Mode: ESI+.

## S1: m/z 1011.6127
301.2020 100 C16H29O5+
283.1912 62 C16H27O4+
299.1859 54 C16H27O5+
255.2305 33 C16H31O2+
447.2595 27 C22H39O9+
155.1422 26 C10H19O+
302.2061 26
281.1753 21 C16H25O4+
237.2200 20 C16H29O+
135.1177 15 C10H15+
-> C50H91O20+; most likely C50H90O20 as [M+H]+. No structure assigned. Likely class: Organooxygen compounds. This scan alone may not settle the call. Confidence 0.88. Retention time: 335 s.

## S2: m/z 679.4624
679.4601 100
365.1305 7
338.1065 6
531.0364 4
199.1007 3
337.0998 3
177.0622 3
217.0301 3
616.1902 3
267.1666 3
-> Ion formula probably C33H68NaO12+. This ion alone may not settle the call. Retention time: 307 s.

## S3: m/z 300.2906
282.2778 100 C18H36NO+ (loss of H2O)
300.2873 26
283.2779 16
264.2668 15 C18H34N+ (loss of 2 H2O)
252.2673 10 C17H34N+ (loss of CH4O2)
144.0244 9
238.1473 8
282.1815 8
253.2715 7
81.0704 7 C6H9+
-> C18H38NO2+; most likely C18H37NO2 as [M+H]+. No structure assigned. Confidence 0.90. Retention time: 325 s.

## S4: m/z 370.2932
370.2953 100 C21H40NO4+ precursor
85.0271 67 C4H5O2+
245.9416 12
109.0986 9
368.2762 8
323.6635 7
271.9312 7
249.9611 6
333.1896 6
360.0098 6
-> Composition C21H40NO4+; not identified further. This scan alone may not settle the call. Confidence 0.95. Retention time: 325 s.

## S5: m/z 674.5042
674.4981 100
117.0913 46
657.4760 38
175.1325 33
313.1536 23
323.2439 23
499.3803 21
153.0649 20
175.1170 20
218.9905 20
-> Neutral losses: NH3 to 657.4760. Retention time: 308 s.

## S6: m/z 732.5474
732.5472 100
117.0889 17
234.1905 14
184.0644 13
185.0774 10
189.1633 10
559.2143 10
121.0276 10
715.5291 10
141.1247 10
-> Ion formula probably C36H78NO13+. This scan alone may not settle the call. Retention time: 327 s.

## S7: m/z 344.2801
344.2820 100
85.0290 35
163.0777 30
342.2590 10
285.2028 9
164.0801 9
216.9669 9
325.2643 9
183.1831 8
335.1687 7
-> Ion formula probably C19H38NO4+. Retention time: 298 s.

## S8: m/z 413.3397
264.2704 100 C18H34N+
306.2796 46 C20H36NO+
324.2867 38
395.3264 37 C23H43N2O3+ (loss of H2O)
265.2709 24
413.3337 17 C23H45N2O4+ precursor
198.8039 12
315.0169 11
307.2852 10
377.2525 10
-> Ion formula probably C23H45N2O4+. This scan alone may not settle the call. Confidence 0.86. Retention time: 329 s.

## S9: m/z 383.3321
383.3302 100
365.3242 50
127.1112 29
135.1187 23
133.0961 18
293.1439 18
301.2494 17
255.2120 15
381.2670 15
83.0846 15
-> Ion formula probably C27H43O+. Retention time: 316 s.

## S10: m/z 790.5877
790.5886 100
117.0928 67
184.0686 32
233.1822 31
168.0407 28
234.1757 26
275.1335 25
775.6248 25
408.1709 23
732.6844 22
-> Ion formula probably C39H84NO14+. This ion alone may not settle the call. Much of the strong signal is not assigned to this ion. Retention time: 342 s.

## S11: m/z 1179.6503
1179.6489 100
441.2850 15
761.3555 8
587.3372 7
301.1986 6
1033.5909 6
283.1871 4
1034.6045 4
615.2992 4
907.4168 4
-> Neutral losses: C6H10O4 to 1033.5909. Retention time: 333 s.

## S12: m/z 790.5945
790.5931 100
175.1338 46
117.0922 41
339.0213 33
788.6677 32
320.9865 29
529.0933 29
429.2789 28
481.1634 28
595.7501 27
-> Ion formula probably C39H84NO14+. This ion alone may not settle the call. Retention time: 341 s.

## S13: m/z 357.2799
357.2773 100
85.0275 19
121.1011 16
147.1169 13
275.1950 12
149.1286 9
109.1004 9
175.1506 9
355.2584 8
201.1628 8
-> Ion formula probably C24H37O2+. Retention time: 309 s.

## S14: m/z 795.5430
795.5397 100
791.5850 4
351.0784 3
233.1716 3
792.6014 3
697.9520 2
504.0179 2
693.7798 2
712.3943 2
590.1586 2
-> Ion formula probably C39H80NaO14+. This ion alone may not settle the call. Retention time: 339 s.

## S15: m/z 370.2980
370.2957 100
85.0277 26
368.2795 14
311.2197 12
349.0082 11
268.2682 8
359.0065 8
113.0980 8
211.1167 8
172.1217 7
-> Composition C21H40NO4+; not identified further. This scan alone may not settle the call. Retention time: 319 s.

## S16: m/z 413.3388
264.2695 100 C18H34N+
306.2794 73 C20H36NO+
395.3288 49 C23H43N2O3+ (loss of H2O)
324.2916 39 C20H38NO2+ (loss of C3H7NO2)
265.2736 28
307.2857 14
263.9834 12
135.1134 10 C5H15N2O2+
396.3398 9
218.0069 9
-> C23H45N2O4+; most likely C23H44N2O4 as [M+H]+. No structure assigned. Likely class: Carboxylic acids and derivatives. Confidence 0.90. Retention time: 331 s.

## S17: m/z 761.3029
299.1405 100 C17H19N2O3+
475.1701 83
476.1717 19
300.1446 17
583.2494 15
271.1440 11 C16H19N2O2+
301.1443 10
272.1453 8
211.1280 5 C7H19N2O5+
482.2094 4
-> Tentatively Bilirubin glucuronide, C=CC1=C(C)C(=Cc2[nH]c(Cc3[nH]c(C=C4NC(=O)C(C)=C4C=C)c(C)c3CCC(=O)O)c(CCC(=O)OC3OC(C(=O)O)C(O)C(O)C3O)c2C)NC1=O or a related isomer (C39H44N4O12, [M+H]+). Likely class: Tetrapyrroles and derivatives. Confidence 0.52. Retention time: 299 s.
Structure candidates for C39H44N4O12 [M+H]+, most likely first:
Bilirubin glucuronide, C=CC1=C(C)C(=Cc2[nH]c(Cc3[nH]c(C=C4NC(=O)C(C)=C4C=C)c(C)c3CCC(=O)O)c(CCC(=O)OC3OC(C(=O)O)C(O)C(O)C3O)c2C)NC1=O (0.23)
mono(glucosyluronic acid)bilirubin, C=CC1=C(C)C(=Cc2[nH]c(Cc3[nH]c(C=C4NC(=O)C(C)=C4C=C)c(C)c3CCC(=O)OC3OC(C(=O)O)C(O)C(O)C3O)c(CCC(=O)O)c2C)NC1=O (0.21)
C=CC1=C(C)C(=Cc2[nH]c(Cc3[nH]c(C=C4NC(=O)C(C)=C4C=C)c(C)c3CCC(=O)O)c(CCC(=O)OC3C(O)C(O)OC(C(=O)O)C3O)c2C)NC1=O (0.03)
C=CC1=C(C)C(=Cc2[nH]c(Cc3[nH]c(C=C4NC(=O)C(C)=C4C=C)c(C)c3CCC(=O)O)c(CCC(=O)OC3C(O)OC(C(=O)O)C(O)C3O)c2C)NC1=O (0.03)
something else (0.50)

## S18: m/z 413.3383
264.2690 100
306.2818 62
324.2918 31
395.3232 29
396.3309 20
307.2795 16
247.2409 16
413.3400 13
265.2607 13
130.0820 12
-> Ion formula probably C23H45N2O4+. This scan alone may not settle the call. Retention time: 330 s.

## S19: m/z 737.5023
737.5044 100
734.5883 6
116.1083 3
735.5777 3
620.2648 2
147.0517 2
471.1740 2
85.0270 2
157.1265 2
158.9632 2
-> Ion formula probably C36H74NaO13+. This ion alone may not settle the call. Retention time: 323 s.

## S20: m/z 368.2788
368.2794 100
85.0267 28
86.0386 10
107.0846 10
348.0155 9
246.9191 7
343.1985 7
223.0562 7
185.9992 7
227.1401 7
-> Ion formula probably C21H38NO4+. Retention time: 299 s.

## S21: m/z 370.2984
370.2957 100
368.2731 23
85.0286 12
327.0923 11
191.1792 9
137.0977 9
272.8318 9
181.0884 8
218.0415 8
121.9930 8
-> Composition C21H40NO4+; not identified further. This scan alone may not settle the call. Retention time: 316 s.

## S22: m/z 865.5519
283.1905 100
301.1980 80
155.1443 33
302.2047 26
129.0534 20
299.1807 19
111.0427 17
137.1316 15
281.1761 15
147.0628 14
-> By mass alone: 155.1443 C10H19O+. Retention time: 335 s.

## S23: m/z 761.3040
299.1403 100 C17H19N2O3+
475.1722 66
300.1415 30
476.1798 19
759.2719 11
583.2477 11
584.2579 7
761.3010 7 C39H45N4O12+ precursor
297.1113 6
241.1300 6
-> Ion formula probably C39H45N4O12+. Confidence 0.69. Retention time: 298 s.
Structure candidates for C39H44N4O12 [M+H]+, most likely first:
Bilirubin glucuronide, C=CC1=C(C)C(=Cc2[nH]c(Cc3[nH]c(C=C4NC(=O)C(C)=C4C=C)c(C)c3CCC(=O)O)c(CCC(=O)OC3OC(C(=O)O)C(O)C(O)C3O)c2C)NC1=O (0.30)
mono(glucosyluronic acid)bilirubin, C=CC1=C(C)C(=Cc2[nH]c(Cc3[nH]c(C=C4NC(=O)C(C)=C4C=C)c(C)c3CCC(=O)OC3OC(C(=O)O)C(O)C(O)C3O)c(CCC(=O)O)c2C)NC1=O (0.12)
C=CC1=C(C)C(=Cc2[nH]c(Cc3[nH]c(C=C4NC(=O)C(C)=C4C=C)c(C)c3CCC(=O)O)c(CCC(=O)OC3C(O)OC(C(=O)O)C(O)C3O)c2C)NC1=O (0.08)
something else (0.50)

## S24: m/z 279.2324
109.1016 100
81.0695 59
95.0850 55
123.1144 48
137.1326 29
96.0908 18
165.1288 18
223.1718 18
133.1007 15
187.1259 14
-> By mass alone: 137.1326 C10H17+, 133.1007 C10H13+, 109.1016 C8H13+, 81.0695 C6H9+. Formula candidates: C18H31O2+ (39% of fragment height). Retention time: 338 s.

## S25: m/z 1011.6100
301.2018 100 C16H29O5+
299.1854 47 C16H27O5+
283.1889 27 C16H27O4+
255.2318 23 C16H31O2+
281.1751 20 C16H25O4+
447.2600 19 C22H39O9+
302.2041 18
155.1423 15 C10H19O+
445.2417 12 C22H37O9+
137.1314 12 C10H17+
-> C50H91O20+; most likely C50H90O20 as [M+H]+. No structure assigned. Likely class: Organooxygen compounds. Confidence 0.89. Retention time: 335 s.

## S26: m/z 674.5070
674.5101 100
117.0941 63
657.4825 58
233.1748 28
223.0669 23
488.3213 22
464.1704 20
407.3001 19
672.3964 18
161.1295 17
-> Ion formula probably C33H72NO12+. This scan alone may not settle the call. Retention time: 309 s.

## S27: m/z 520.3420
184.0738 100 C5H15NO4P+
520.3389 69 C26H51NO7P+ precursor
185.0764 11
125.0009 10 C2H6O4P+
104.1054 6
86.0957 6 C5H12N+
311.1882 5
85.0276 4
518.3233 3
323.0725 3
-> C26H51NO7P+; most likely C26H50NO7P as [M+H]+. No structure assigned. Likely class: Glycerophospholipids. This scan alone may not settle the call. Confidence 0.91. Retention time: 342 s.

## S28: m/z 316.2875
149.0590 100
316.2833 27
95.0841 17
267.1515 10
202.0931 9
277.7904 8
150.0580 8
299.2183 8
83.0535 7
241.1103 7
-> Composition C18H38NO3+; not identified further. This scan alone may not settle the call. Retention time: 299 s.

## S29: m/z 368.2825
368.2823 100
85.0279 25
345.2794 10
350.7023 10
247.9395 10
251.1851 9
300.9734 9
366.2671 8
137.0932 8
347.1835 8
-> Ion formula probably C21H38NO4+. This scan alone may not settle the call. Retention time: 299 s.

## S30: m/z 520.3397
184.0742 100
520.3384 37 C26H51NO7P+ precursor
124.9974 13
339.2871 8 C21H39O3+
518.3184 8
328.9879 7
287.1388 6 C14H24O4P+
470.9888 6
186.1423 6
300.1153 6
-> Tentatively the lipid LPC 18:2 (C26H50NO7P, [M+H]+). Confidence 0.58. Retention time: 341 s.

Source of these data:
Organism or sample type: Homo sapiens
Instrument: impact
Run details: method: C18 reverse phase, ESI positive, Maxis Impact HD; material: feces; extract: ethanol-water (9:1); clinical group: healthy; time: day 12
Dataset: Malawi Legume Study
